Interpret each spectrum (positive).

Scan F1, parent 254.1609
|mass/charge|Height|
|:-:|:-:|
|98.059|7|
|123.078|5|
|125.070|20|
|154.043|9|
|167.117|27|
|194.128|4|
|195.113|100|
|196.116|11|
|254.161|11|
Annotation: [M+H]+ of C11H19N5O2; a weak lead is Verpacamide A, NC(N)=NCCCC1NC(=O)C2CCCN2C1=O or something close to it. Likely class: Carboxylic acids and derivatives. Retention 0.4 min.
Possible structures for C11H19N5O2 [M+H]+ (probability): Verpacamide A, NC(N)=NCCCC1NC(=O)C2CCCN2C1=O: 0.68 | something else: 0.32
Peak formulas, by exact mass: m/z 98.059 C5H8NO+ | m/z 125.070 C6H9N2O+ | m/z 167.117 C9H15N2O+ (loss of C2H5N3O) | m/z 195.113 C10H15N2O2+ (loss of CH5N3) | m/z 254.161 C11H20N5O2+ precursor

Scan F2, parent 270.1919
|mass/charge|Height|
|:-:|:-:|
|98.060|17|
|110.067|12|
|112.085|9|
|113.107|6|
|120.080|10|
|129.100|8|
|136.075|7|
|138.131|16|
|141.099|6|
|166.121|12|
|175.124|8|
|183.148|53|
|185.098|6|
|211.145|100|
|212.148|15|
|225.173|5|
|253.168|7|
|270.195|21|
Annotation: [M+H]+ of C12H23N5O2; a weak lead is cyclo(L-Leu-Arg), CC(C)CC1NC(=O)C(CCCNC(=N)N)NC1=O or something close to it. Likely class: Carboxylic acids and derivatives. Retention 0.7 min.
Possible structures for C12H23N5O2 [M+H]+ (probability): cyclo(L-Leu-Arg), CC(C)CC1NC(=O)C(CCCNC(=N)N)NC1=O: 0.36 | CCC(C)C1NC(=O)C(CCCNC(=N)N)NC1=O (in silico): 0.08 | something else: 0.56
Peak formulas, by exact mass: m/z 98.060 C5H8NO+ | m/z 113.107 C6H13N2+ | m/z 120.080 C8H10N+ | m/z 136.075 C8H10NO+ | m/z 166.121 C8H14N4+• | m/z 175.124 C11H15N2+ (loss of CH9N3O2) | m/z 183.148 C10H19N2O+ (loss of C2H5N3O) | m/z 211.145 C11H19N2O2+ (loss of CH5N3) | m/z 270.195 C12H24N5O2+ precursor

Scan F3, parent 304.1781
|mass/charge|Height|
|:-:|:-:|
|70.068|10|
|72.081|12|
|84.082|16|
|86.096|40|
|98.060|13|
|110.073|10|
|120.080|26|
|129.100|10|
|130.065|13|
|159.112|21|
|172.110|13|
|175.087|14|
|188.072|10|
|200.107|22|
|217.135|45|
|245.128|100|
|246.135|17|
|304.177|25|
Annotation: [M+H]+ of C15H21N5O2; probably N=C(N)NCCCC1NC(=O)C(Cc2ccccc2)NC1=O or a near isomer. Likely class: Carboxylic acids and derivatives. Retention 0.9 min.
Possible structures for C15H21N5O2 [M+H]+ (probability): N=C(N)NCCCC1NC(=O)C(Cc2ccccc2)NC1=O: 0.72 | something else: 0.28
Peak formulas, by exact mass: m/z 72.081 C4H10N+ | m/z 86.096 C5H12N+ | m/z 98.060 C5H8NO+ | m/z 120.080 C8H10N+ | m/z 130.065 C9H8N+ | m/z 159.112 C7H15N2O2+ | m/z 200.107 C13H14NO+ | m/z 245.128 C14H17N2O2+ (loss of CH5N3) | m/z 246.135 C12H16N5O+ (loss of C3H6O) | m/z 304.177 C15H22N5O2+ precursor

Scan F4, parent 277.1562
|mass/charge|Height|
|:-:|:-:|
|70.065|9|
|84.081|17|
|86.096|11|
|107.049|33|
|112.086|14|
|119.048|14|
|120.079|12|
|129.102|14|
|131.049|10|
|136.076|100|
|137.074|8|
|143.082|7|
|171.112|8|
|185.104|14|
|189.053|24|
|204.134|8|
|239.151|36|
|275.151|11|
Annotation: Ion C15H21N2O3+, likely [M+H]+ of C15H20N2O3; structure open. Retention 3.1 min.
Peak formulas, by exact mass: m/z 70.065 C4H8N+ | m/z 84.081 C5H10N+ | m/z 86.096 C5H12N+ | m/z 107.049 C7H7O+ | m/z 129.102 C6H13N2O+ | m/z 131.049 C9H7O+ | m/z 136.076 C8H10NO+ | m/z 143.082 C6H11N2O2+ | m/z 171.112 C8H15N2O2+

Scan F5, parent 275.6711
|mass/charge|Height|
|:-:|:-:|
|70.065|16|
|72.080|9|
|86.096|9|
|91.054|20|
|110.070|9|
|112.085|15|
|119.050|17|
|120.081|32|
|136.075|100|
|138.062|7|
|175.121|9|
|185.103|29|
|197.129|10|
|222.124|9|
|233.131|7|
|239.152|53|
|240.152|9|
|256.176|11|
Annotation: Fragments with one fitting formula: 72.080 C4H10N+, 70.065 C4H8N+. Commonly read as 70.065 (proline immonium), though other structures fit. Retention 3.2 min.

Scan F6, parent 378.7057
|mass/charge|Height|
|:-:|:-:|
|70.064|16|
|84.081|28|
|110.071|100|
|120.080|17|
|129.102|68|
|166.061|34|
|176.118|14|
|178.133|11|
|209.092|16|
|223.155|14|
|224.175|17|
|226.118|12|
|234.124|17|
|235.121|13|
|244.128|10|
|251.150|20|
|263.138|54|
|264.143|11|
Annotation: Fragments with one fitting formula: 129.102 C6H13N2O+, 120.080 C8H10N+, 110.071 C5H8N3+, 84.081 C5H10N+, 70.064 C4H8N+. Commonly read as 120.080 (phenylalanine immonium), 110.071 (histidine immonium), 84.081 (lysine or pipecolate immonium), though other structures fit. Retention 3.2 min.

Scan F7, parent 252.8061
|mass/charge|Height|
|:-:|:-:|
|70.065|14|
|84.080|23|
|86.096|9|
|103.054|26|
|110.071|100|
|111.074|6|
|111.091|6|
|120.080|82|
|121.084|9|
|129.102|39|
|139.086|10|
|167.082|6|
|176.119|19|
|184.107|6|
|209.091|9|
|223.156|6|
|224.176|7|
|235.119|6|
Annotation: No annotation. Retention 3.2 min.

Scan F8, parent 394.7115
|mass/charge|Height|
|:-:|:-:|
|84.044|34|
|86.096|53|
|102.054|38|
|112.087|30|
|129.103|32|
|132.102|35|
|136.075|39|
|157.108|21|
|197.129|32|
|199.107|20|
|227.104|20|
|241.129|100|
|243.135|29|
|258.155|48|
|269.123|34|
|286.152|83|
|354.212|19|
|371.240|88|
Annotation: Fragments with one fitting formula: 157.108 C6H13N4O+, 136.075 C8H10NO+, 132.102 C6H14NO2+, 129.103 C6H13N2O+, 102.054 C4H8NO2+, 86.096 C5H12N+, 84.044 C4H6NO+. Commonly read as 136.075 (tyrosine immonium), 86.096 (leucine or isoleucine immonium), 84.044 (glutamate or glutamine fragment), though other structures fit. Retention 3.4 min.

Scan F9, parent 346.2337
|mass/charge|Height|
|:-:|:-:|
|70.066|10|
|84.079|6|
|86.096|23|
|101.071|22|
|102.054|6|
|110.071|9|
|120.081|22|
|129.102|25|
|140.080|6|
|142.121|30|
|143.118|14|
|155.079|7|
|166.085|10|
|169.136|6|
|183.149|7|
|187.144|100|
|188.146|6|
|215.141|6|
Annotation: [M+H]+ of C16H31N3O5; a weak lead is Thr-Leu-Ile, CCC(C)C(NC(=O)C(CC(C)C)NC(=O)C(N)C(C)O)C(=O)O or something close to it. Likely class: Polypeptides. Retention 3.4 min.
Possible structures for C16H31N3O5 [M+H]+ (probability): Thr-Ile-Leu, CCC(C)C(NC(=O)C(N)C(C)O)C(=O)NC(CC(C)C)C(=O)O: 0.10 | Thr-Ile-Ile, CCC(C)C(NC(=O)C(NC(=O)C(N)C(C)O)C(C)CC)C(=O)O: 0.08 | Thr-Leu-Ile, CCC(C)C(NC(=O)C(CC(C)C)NC(=O)C(N)C(C)O)C(=O)O: 0.05 | Thr-Leu-Leu, CC(C)CC(NC(=O)C(CC(C)C)NC(=O)C(N)C(C)O)C(=O)O: 0.04 | something else: 0.73
Peak formulas, by exact mass: m/z 86.096 C5H12N+ | m/z 101.071 C4H9N2O+ | m/z 102.054 C4H8NO2+ | m/z 110.071 C5H8N3+ | m/z 120.081 C8H10N+ | m/z 129.102 C6H13N2O+ | m/z 142.121 C8H16NO+ | m/z 143.118 C7H15N2O+ | m/z 166.085 C9H12NO2+ | m/z 183.149 C10H19N2O+ | m/z 187.144 C9H19N2O2+

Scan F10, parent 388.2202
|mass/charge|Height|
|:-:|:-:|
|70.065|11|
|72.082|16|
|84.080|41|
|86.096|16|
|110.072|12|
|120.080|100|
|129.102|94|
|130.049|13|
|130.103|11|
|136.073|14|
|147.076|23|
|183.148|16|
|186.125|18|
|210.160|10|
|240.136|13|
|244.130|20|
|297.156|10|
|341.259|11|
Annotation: Losses from the precursor: C3H9NO2 to 297.156. Fragments with one fitting formula: 147.076 C5H11N2O3+, 130.049 C5H8NO3+, 129.102 C6H13N2O+, 120.080 C8H10N+, 86.096 C5H12N+, 84.080 C5H10N+, 70.065 C4H8N+. Commonly read as 120.080 (phenylalanine immonium), 86.096 (leucine or isoleucine immonium), 84.080 (lysine or pipecolate immonium), though other structures fit. Retention 3.4 min.

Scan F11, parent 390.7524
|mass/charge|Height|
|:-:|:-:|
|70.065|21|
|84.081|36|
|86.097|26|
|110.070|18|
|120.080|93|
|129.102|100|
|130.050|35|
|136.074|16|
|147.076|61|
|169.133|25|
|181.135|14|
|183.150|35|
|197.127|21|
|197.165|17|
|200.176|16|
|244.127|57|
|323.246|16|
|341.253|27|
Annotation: Fragments with one fitting formula: 147.076 C5H11N2O3+, 129.102 C6H13N2O+, 120.080 C8H10N+, 110.070 C5H8N3+, 86.097 C5H12N+, 84.081 C5H10N+, 70.065 C4H8N+. Commonly read as 120.080 (phenylalanine immonium), 110.070 (histidine immonium), 86.097 (leucine or isoleucine immonium), though other structures fit. Retention 3.4 min.

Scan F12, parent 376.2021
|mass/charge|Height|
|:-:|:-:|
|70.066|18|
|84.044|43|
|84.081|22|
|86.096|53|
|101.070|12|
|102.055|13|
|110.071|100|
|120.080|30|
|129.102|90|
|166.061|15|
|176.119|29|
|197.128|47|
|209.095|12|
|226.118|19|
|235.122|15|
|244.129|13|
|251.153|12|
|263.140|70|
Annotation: Candidate ion formulas, none certain: C23H26N3O2+ (74% of fragment height). The first would be C23H25N3O2 as [M+H]+. Assuming C23H26N3O2+: fragment formulas: 251.153 C17H19N2+, 235.122 C16H15N2+, 197.128 C10H17N2O2+, 166.061 C7H8N3O2+, 129.102 C6H13N2O+, 120.080 C8H10N+, 110.071 C5H8N3+, 102.055 C4H8NO2+, 101.070 C4H9N2O+, 86.096 C5H12N+, 84.081 C5H10N+, 84.044 C4H6NO+. Retention 3.6 min.

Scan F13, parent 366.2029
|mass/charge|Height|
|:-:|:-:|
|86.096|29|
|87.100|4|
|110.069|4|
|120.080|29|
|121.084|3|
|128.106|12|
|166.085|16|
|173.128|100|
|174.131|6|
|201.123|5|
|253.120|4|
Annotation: [M+H]+ of C18H27N3O5; a weak lead is Ser-Leu-Phe, CC(C)CC(NC(=O)C(N)CO)C(=O)NC(Cc1ccccc1)C(=O)O or something close to it. Likely class: Polypeptides. Retention 3.7 min.
Possible structures for C18H27N3O5 [M+H]+ (probability): Ser-Leu-Phe, CC(C)CC(NC(=O)C(N)CO)C(=O)NC(Cc1ccccc1)C(=O)O: 0.26 | Ser-Ile-Phe, CCC(C)C(NC(=O)C(N)CO)C(=O)NC(Cc1ccccc1)C(=O)O: 0.07 | something else: 0.67
Peak formulas, by exact mass: m/z 86.096 C5H12N+ | m/z 120.080 C8H10N+ | m/z 128.106 C7H14NO+ | m/z 166.085 C9H12NO2+ | m/z 173.128 C8H17N2O2+ | m/z 201.123 C9H17N2O3+

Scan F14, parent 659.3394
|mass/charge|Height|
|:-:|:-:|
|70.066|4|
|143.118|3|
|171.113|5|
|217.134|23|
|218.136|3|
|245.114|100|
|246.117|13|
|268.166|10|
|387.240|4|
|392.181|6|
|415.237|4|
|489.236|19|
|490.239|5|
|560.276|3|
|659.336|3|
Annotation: [M+H]+ of C32H46N6O9; probably CC(NC(=O)C(N)C(C)C)C(=O)N1CCCC1C(=O)NC(Cc1ccccc1)C(=O)N1CCCC1C(=O)NC(CCC(=O)O)C(=O)O or a near isomer. Retention 3.7 min.
Possible structures for C32H46N6O9 [M+H]+ (probability): CC(NC(=O)C(N)C(C)C)C(=O)N1CCCC1C(=O)NC(Cc1ccccc1)C(=O)N1CCCC1C(=O)NC(CCC(=O)O)C(=O)O: 0.80 | something else: 0.20
Peak formulas, by exact mass: m/z 70.066 C4H8N+ | m/z 171.113 C8H15N2O2+ | m/z 217.134 C13H17N2O+ | m/z 268.166 C15H24O4+• | m/z 392.181 C19H26N3O6+ | m/z 415.237 C27H31N2O2+ | m/z 489.236 C29H33N2O5+ | m/z 659.336 C32H47N6O9+ precursor

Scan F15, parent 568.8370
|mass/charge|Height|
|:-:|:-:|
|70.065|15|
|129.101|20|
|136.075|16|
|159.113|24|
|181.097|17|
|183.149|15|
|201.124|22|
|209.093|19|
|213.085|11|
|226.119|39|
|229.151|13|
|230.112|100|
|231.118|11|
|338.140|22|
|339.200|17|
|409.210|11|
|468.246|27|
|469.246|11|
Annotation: Fragments with one fitting formula: 70.065 C4H8N+. Commonly read as 70.065 (proline immonium), though other structures fit. Retention 3.9 min.

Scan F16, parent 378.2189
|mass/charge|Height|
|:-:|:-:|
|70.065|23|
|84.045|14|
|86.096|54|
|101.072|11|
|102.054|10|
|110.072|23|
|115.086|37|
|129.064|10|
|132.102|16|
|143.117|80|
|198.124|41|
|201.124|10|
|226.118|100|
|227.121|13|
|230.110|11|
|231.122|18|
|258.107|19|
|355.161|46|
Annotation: Fragments with one fitting formula: 143.117 C7H15N2O+, 132.102 C6H14NO2+, 115.086 C5H11N2O+, 86.096 C5H12N+, 70.065 C4H8N+. Commonly read as 86.096 (leucine or isoleucine immonium), 70.065 (proline immonium), though other structures fit. Retention 4.0 min.

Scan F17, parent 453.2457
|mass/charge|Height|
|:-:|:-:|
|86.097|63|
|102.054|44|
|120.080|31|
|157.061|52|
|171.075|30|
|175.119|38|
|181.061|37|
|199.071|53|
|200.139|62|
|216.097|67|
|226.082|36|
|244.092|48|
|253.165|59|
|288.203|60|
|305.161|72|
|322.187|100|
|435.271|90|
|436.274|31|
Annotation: Fragments with one fitting formula: 120.080 C8H10N+, 102.054 C4H8NO2+, 86.097 C5H12N+. Commonly read as 120.080 (phenylalanine immonium), 86.097 (leucine or isoleucine immonium), though other structures fit. Retention 4.0 min.

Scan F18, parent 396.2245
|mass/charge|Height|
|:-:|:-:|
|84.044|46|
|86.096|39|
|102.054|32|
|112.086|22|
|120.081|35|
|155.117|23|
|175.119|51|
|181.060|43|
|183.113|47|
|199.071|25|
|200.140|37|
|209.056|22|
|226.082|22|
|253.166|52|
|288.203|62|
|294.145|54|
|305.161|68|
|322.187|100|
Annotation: Candidate ion formulas, none certain: C18H30N5O5+ (100% of fragment height). Losses from the precursor: C3H9NO2 to 305.161. Fragments with one fitting formula: 155.117 C8H15N2O+, 120.081 C8H10N+, 112.086 C5H10N3+, 102.054 C4H8NO2+, 86.096 C5H12N+, 84.044 C4H6NO+. Commonly read as 120.081 (phenylalanine immonium), 86.096 (leucine or isoleucine immonium), 84.044 (glutamate or glutamine fragment), though other structures fit. Retention 4.0 min.

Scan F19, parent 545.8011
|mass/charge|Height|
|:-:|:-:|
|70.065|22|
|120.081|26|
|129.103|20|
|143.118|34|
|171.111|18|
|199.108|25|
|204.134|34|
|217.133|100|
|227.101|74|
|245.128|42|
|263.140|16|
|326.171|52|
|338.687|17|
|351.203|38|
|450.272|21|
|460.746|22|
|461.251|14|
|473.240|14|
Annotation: Fragments with one fitting formula: 143.118 C7H15N2O+, 129.103 C6H13N2O+, 120.081 C8H10N+, 70.065 C4H8N+. Commonly read as 120.081 (phenylalanine immonium), 70.065 (proline immonium), though other structures fit. Retention 4.2 min.

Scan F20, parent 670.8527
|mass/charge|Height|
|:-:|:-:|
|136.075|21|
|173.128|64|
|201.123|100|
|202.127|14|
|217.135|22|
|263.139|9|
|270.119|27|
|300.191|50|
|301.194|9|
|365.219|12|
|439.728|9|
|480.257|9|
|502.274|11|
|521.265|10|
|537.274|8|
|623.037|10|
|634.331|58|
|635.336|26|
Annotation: Fragments with one fitting formula: 173.128 C8H17N2O2+. Retention 4.2 min.

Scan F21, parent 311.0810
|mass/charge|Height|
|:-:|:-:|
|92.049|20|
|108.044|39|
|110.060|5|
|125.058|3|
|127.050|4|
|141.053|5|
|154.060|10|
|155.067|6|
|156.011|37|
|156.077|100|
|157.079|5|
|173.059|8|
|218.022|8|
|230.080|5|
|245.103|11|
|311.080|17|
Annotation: [M+H]+ of C12H14N4O4S, probably Sulfadimethoxine, COc1cc(NS(=O)(=O)c2ccc(N)cc2)nc(OC)n1. Likely class: Benzene and substituted derivatives. Retention 4.4 min.
Possible structures for C12H14N4O4S [M+H]+ (probability): Sulfadimethoxine, COc1cc(NS(=O)(=O)c2ccc(N)cc2)nc(OC)n1: 0.79 | sulphamoprine, COc1cc(OC)nc(NS(=O)(=O)c2ccc(N)cc2)n1: 0.09 | Sulfadoxine, COc1ncnc(NS(=O)(=O)c2ccc(N)cc2)c1OC: 0.05 | something else: 0.07
Peak formulas, by exact mass: m/z 92.049 C6H6N+ from *c1ccc(N)cc1 | m/z 108.044 C6H6NO+ | m/z 110.060 C6H8NO+ | m/z 154.060 C6H8N3O2+ from *Nc1cc(OC)nc(OC)n1 | m/z 156.011 C6H6NO2S+ from *S(=O)(=O)c1ccc(N)cc1 | m/z 156.077 C6H10N3O2+ from *Nc1cc(OC)nc(OC)n1 | m/z 218.022 C6H8N3O4S+ from *S(=O)(=O)Nc1cc(OC)nc(OC)n1 | m/z 245.103 C12H13N4O2+ (loss of H2O2S) | m/z 311.080 C12H15N4O4S+ precursor

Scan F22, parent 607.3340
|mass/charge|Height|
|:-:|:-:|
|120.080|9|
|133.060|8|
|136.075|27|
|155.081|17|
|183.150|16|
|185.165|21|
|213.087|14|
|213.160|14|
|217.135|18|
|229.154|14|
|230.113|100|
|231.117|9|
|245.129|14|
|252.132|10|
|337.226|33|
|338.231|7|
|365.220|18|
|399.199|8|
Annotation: Fragments with one fitting formula: 120.080 C8H10N+. Retention 4.5 min.

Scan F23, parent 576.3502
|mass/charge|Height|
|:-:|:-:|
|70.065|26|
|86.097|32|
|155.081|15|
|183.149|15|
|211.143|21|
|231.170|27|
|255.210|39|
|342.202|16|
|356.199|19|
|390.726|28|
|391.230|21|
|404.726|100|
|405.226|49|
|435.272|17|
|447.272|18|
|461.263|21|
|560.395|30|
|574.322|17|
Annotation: Fragments with one fitting formula: 70.065 C4H8N+. Commonly read as 70.065 (proline immonium), though other structures fit. Retention 4.5 min.

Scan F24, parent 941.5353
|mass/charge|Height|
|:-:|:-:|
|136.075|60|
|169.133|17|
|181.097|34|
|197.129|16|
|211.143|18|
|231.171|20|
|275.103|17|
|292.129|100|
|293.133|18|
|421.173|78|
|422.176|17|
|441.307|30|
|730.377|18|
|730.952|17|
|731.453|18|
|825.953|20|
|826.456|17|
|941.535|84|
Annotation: Fragments with one fitting formula: 169.133 C9H17N2O+. Retention 4.9 min.

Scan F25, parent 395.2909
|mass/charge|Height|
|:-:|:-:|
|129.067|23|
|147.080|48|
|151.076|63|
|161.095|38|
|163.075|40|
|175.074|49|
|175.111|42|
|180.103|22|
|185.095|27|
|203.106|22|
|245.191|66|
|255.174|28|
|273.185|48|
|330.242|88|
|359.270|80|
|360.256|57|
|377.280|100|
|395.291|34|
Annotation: Ion C22H39N2O4+, likely [M+H]+ of C22H38N2O4; structure open. Retention 5.3 min.
Peak formulas, by exact mass: m/z 147.080 C10H11O+ | m/z 151.076 C9H11O2+ | m/z 161.095 C11H13O+ | m/z 163.075 C10H11O2+ | m/z 175.111 C12H15O+ | m/z 185.095 C13H13O+ | m/z 203.106 C13H15O2+ | m/z 330.242 C21H32NO2+ (loss of CH7NO2) | m/z 359.270 C22H35N2O2+ (loss of 2 H2O) | m/z 377.280 C22H37N2O3+ (loss of H2O) | m/z 395.291 C22H39N2O4+ precursor

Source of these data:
Source given for the study: food metagenome
Acquired on: maXis
Preparation in this study: Standard ethanol extraction of food; C18 reversed-phase UHPLC, Bruker maXis Impact, positive polarity LC-MS/MS.
Food item: Kaes Spaetzle (Austrian Mac and Cheese)
Material: food
Method: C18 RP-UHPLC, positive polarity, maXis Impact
Extract: ethanol
Dataset: GFOP - Food - Plate9 complex
